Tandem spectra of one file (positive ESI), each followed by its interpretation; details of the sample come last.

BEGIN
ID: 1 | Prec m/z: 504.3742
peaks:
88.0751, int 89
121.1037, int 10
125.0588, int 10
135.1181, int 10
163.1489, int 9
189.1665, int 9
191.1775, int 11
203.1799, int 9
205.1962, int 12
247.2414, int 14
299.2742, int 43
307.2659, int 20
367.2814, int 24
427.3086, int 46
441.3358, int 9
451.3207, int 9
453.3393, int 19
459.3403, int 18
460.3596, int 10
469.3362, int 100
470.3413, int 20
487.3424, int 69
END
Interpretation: Best ion formula, uncertain: C30H50NO5+. This scan alone may not settle the call. tR 669 s.
Annotated peaks: 487.3424: C30H47O5+ (NH3 lost) | 451.3207: C30H43O3+ (2 H2O + NH3 lost) | 441.3358: C29H45O3+ (CH5NO2 lost) | 367.2814: C22H39O4+ (C8H11NO lost) | 307.2659: C20H35O2+ (C10H15NO3 lost) | 299.2742: C22H35+ | 247.2414: C18H31+ | 205.1962: C15H25+ | 125.0588: C7H9O2+

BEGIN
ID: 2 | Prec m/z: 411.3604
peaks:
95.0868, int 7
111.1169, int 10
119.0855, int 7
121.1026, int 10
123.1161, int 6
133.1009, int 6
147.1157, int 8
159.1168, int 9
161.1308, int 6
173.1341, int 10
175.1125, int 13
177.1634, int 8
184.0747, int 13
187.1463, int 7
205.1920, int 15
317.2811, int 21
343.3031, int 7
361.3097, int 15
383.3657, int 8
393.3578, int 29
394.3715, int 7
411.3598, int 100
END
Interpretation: Neutral losses: CO to 383.3657. Fragments with one fitting formula: 111.1169 C8H15+, 95.0868 C7H11+. No formula scored well. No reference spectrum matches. tR 653 s.

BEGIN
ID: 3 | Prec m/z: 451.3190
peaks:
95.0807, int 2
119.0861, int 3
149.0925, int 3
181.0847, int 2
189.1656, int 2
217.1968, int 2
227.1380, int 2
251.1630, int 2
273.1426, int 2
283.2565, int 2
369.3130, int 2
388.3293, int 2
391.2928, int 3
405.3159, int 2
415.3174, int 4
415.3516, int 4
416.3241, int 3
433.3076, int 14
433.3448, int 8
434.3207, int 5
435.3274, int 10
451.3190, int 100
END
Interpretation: Best ion formula, uncertain: C30H43O3+. tR 662 s.

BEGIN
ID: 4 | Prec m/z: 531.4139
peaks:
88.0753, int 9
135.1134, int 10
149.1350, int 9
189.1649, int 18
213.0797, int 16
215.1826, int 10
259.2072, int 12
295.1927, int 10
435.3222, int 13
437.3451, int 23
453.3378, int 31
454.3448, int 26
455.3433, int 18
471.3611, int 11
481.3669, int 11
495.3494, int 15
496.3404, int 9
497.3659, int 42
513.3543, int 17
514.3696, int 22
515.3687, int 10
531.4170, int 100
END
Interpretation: The ion is C32H55N2O4+. Another ion of the same compound would help confirm this. tR 675 s.
Annotated peaks: 531.4170: C32H55N2O4+ precursor | 471.3611: C29H47N2O3+ (C3H8O lost) | 453.3378: C30H45O3+ (C2H10N2O lost) | 437.3451: C30H45O2+ (C2H10N2O2 lost) | 295.1927: C17H27O4+ | 259.2072: C18H27O+ | 88.0753: C4H10NO+

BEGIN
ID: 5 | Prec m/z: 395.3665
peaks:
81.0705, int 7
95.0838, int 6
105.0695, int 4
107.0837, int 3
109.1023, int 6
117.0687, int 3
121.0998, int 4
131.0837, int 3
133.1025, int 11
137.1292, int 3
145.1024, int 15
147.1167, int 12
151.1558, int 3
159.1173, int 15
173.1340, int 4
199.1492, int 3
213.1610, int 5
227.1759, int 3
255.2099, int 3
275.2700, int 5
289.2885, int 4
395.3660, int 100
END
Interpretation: Best ion formula, uncertain: C29H47+. Likely class: Steroids and steroid derivatives. tR 654 s.
Annotated peaks: 395.3660: C29H47+ precursor | 289.2885: C21H37+ (C8H10 lost) | 275.2700: C20H35+ (C9H12 lost) | 255.2099: C19H27+ (C10H20 lost) | 213.1610: C16H21+ (C13H26 lost) | 199.1492: C15H19+ (C14H28 lost) | 173.1340: C13H17+ | 159.1173: C12H15+ | 147.1167: C11H15+ | 145.1024: C11H13+ | 133.1025: C10H13+ | 131.0837: C10H11+ | 117.0687: C9H9+ | 109.1023: C8H13+ | 107.0837: C8H11+ | 105.0695: C8H9+ | 95.0838: C7H11+ | 81.0705: C6H9+
Chance of each structure: 0.19 Ikshusterol, CCC(CCC(C)C1CCC2C3C(O)C=C4CC(O)CCC4(C)C3CCC12C)C(C)C as [M+H-2H2O]+ | 0.04 Stigmast-4-ene-3,6-diol, CCC(CCC(C)C1CCC2C3CC(O)C4=CC(O)CCC4(C)C3CCC12C)C(C)C as [M+H-2H2O]+ | 0.04 CCC(CCC(C)C1CCC2C3C=CC4=CC=CCC4(C)C3CCC12C)C(C)C as [M+H]+ | 0.73 something else

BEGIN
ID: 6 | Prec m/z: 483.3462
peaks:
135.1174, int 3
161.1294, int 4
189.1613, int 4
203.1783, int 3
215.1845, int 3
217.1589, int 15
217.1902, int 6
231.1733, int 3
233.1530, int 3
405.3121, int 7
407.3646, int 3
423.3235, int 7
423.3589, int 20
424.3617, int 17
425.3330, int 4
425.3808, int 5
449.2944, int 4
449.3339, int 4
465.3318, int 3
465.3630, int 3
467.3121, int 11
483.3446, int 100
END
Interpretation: Best ion formula, uncertain: C31H47O4+. tR 672 s.
Annotated peaks: 483.3446: C31H47O4+ precursor | 467.3121: C30H43O4+ (CH4 lost) | 465.3318: C31H45O3+ (H2O lost) | 423.3235: C29H43O2+ (C2H4O2 lost) | 405.3121: C29H41O+ (C2H6O3 lost) | 233.1530: C15H21O2+ | 231.1733: C16H23O+ | 217.1589: C15H21O+

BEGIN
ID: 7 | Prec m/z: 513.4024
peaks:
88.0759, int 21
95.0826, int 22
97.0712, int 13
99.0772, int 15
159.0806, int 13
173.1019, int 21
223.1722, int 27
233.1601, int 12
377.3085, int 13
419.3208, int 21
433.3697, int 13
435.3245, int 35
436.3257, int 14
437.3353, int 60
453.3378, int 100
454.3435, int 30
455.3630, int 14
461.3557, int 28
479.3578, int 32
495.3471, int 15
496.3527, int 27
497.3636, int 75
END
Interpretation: Best ion formula, uncertain: C32H53N2O3+. Another ion of the same compound would help confirm this. tR 676 s.
Annotated peaks: 479.3578: C31H47N2O2+ (CH6O lost) | 461.3557: C31H45N2O+ (CH8O2 lost) | 455.3630: C29H47N2O2+ (C3H6O lost) | 453.3378: C30H45O3+ (C2H8N2 lost) | 437.3353: C30H45O2+ (C2H8N2O lost) | 435.3245: C30H43O2+ (C2H10N2O lost) | 159.0806: C11H11O+ | 88.0759: C4H10NO+

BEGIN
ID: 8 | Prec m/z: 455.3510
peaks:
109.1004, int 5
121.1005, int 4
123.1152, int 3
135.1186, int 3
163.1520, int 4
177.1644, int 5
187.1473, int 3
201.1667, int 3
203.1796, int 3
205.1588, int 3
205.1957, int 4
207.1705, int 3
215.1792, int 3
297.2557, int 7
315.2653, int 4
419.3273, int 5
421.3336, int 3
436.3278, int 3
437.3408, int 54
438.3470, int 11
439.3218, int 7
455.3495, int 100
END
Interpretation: C30H47O3+; most likely C30H46O3 as [M+H]+. No structure assigned. tR 657 s.
Annotated peaks: 455.3495: C30H47O3+ precursor | 439.3218: C29H43O3+ (CH4 lost) | 437.3408: C30H45O2+ (H2O lost) | 419.3273: C30H43O+ (2 H2O lost) | 315.2653: C22H35O+ (C8H12O2 lost) | 297.2557: C22H33+ (C8H14O3 lost) | 215.1792: C16H23+ | 205.1957: C15H25+ | 205.1588: C14H21O+ | 187.1473: C14H19+ | 109.1004: C8H13+

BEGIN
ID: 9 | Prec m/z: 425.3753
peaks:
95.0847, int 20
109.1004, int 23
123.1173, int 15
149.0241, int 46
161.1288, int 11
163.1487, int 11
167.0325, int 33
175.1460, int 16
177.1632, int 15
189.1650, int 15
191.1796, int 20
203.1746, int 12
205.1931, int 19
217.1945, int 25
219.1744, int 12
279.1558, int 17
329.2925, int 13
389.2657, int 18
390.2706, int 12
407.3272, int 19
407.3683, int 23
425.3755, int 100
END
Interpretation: The ion is C30H49O+. Likely class: Prenol lipids. tR 658 s.
Annotated peaks: 425.3755: C30H49O+ precursor | 407.3683: C30H47+ (H2O lost) | 219.1744: C15H23O+ | 217.1945: C16H25+ | 205.1931: C15H25+ | 175.1460: C13H19+ | 109.1004: C8H13+ | 95.0847: C7H11+

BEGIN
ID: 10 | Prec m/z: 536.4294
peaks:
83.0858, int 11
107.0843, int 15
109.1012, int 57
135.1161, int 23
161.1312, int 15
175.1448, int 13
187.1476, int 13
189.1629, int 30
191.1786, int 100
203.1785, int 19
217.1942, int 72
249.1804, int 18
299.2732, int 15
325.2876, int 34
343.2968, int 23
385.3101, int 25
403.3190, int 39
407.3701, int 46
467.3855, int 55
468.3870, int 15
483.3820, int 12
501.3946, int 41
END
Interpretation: Tentatively Aglaiabbreviatin F, CC(=O)OC1CCC2(C)C(CCC3(C)C2CCC2C(C(C)(O)CC=CC(C)(C)OO)CCC23C)C1(C)C or a related isomer (C32H54O5, [M+NH4]+). Likely class: Prenol lipids. tR 660 s.
Annotated peaks: 501.3946: C32H53O4+ (H2O + NH3 lost) | 483.3820: C32H51O3+ (2 H2O + NH3 lost) | 407.3701: C30H47+ (C2H11NO5 lost) | 403.3190: C26H43O3+ (C6H15NO2 lost) | 343.2968: C24H39O+ (C8H19NO4 lost) | 299.2732: C22H35+ | 217.1942: C16H25+ | 187.1476: C14H19+ | 109.1012: C8H13+ | 107.0843: C8H11+ | 83.0858: C6H11+
Chance of each structure for C32H54O5 [M+NH4]+: 0.33 Aglaiabbreviatin F, CC(=O)OC1CCC2(C)C(CCC3(C)C2CCC2C(C(C)(O)CC=CC(C)(C)OO)CCC23C)C1(C)C | 0.67 something else

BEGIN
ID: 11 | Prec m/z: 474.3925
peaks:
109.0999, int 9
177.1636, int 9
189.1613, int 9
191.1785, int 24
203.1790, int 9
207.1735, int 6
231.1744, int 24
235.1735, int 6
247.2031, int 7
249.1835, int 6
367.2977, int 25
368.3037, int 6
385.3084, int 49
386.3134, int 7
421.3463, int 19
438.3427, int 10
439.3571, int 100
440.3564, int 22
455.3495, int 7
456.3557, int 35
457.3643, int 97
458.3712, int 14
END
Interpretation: The ion is C30H52NO3+. This scan alone may not settle the call. tR 664 s.
Annotated peaks: 457.3643: C30H49O3+ (NH3 lost) | 440.3564: C29H46NO2+ (CH6O lost) | 439.3571: C30H47O2+ (H2O + NH3 lost) | 421.3463: C30H45O+ (2 H2O + NH3 lost) | 385.3084: C26H41O2+ (C4H11NO lost) | 249.1835: C16H25O2+ | 247.2031: C17H27O+ | 231.1744: C16H23O+ | 207.1735: C14H23O+ | 109.0999: C8H13+

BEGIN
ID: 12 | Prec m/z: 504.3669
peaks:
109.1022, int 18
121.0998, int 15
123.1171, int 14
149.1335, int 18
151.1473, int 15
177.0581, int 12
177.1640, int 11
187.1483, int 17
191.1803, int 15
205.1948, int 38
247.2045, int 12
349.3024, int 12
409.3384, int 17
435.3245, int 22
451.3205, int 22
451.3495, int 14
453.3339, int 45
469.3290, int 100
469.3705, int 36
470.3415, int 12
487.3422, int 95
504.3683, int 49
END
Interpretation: Best ion formula, uncertain: C30H50NO5+. tR 654 s.
Annotated peaks: 504.3683: C30H50NO5+ precursor | 487.3422: C30H47O5+ (NH3 lost) | 469.3290: C30H45O4+ (H2O + NH3 lost) | 451.3205: C30H43O3+ (2 H2O + NH3 lost) | 247.2045: C17H27O+ | 205.1948: C15H25+ | 187.1483: C14H19+ | 151.1473: C11H19+ | 109.1022: C8H13+

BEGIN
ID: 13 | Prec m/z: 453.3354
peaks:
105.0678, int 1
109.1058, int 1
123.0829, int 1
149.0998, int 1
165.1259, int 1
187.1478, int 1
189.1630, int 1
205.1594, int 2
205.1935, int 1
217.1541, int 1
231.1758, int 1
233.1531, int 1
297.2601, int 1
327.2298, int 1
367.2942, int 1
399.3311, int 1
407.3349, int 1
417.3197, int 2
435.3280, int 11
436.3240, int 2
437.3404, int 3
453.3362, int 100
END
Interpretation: Best ion formula, uncertain: C30H45O3+. tR 655 s.
Annotated peaks: 453.3362: C30H45O3+ precursor | 435.3280: C30H43O2+ (H2O lost) | 327.2298: C22H31O2+ (C8H14O lost) | 297.2601: C22H33+ (C8H12O3 lost) | 233.1531: C15H21O2+ | 231.1758: C16H23O+ | 205.1935: C15H25+ | 205.1594: C14H21O+ | 187.1478: C14H19+ | 165.1259: C11H17O+ | 105.0678: C8H9+

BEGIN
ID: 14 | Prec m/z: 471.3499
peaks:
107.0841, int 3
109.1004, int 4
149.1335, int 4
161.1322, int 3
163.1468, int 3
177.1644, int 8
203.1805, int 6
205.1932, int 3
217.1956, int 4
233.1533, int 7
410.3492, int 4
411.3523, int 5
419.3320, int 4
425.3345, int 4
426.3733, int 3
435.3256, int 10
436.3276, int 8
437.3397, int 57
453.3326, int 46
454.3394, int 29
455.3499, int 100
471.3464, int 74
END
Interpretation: C30H47O4+; most likely C30H46O4 as [M+H]+. No structure assigned. tR 666 s.

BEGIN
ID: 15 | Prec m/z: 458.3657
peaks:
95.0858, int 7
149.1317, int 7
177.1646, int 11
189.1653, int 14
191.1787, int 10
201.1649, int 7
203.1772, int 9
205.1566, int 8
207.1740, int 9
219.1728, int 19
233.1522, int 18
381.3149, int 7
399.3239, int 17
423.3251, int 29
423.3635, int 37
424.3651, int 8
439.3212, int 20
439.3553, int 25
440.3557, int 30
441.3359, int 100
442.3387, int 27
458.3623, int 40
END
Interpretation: The ion is C29H48NO3+. Likely class: Prenol lipids. This scan alone may not settle the call. tR 667 s.
Annotated peaks: 458.3623: C29H48NO3+ precursor | 441.3359: C29H45O3+ (NH3 lost) | 440.3557: C29H46NO2+ (H2O lost) | 423.3251: C29H43O2+ (H2O + NH3 lost) | 399.3239: C27H43O2+ (C2H5NO lost) | 381.3149: C27H41O+ (C2H7NO2 lost) | 233.1522: C15H21O2+ | 219.1728: C15H23O+ | 207.1740: C14H23O+ | 205.1566: C14H21O+ | 201.1649: C15H21+ | 95.0858: C7H11+

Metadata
Organism or sample type: Euphorbia fiherenensis
Mass spectrometer: Maxis II q-TOF
Preparation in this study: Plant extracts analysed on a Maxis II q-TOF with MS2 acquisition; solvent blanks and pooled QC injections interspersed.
Study design: Untargeted LC-MS/MS profiling of various Euphorbia species and plant parts (stems, trunks, pools) with QC and solvent blank runs. The design compares species, with no intervention.
Title: Various plant parts
MassIVE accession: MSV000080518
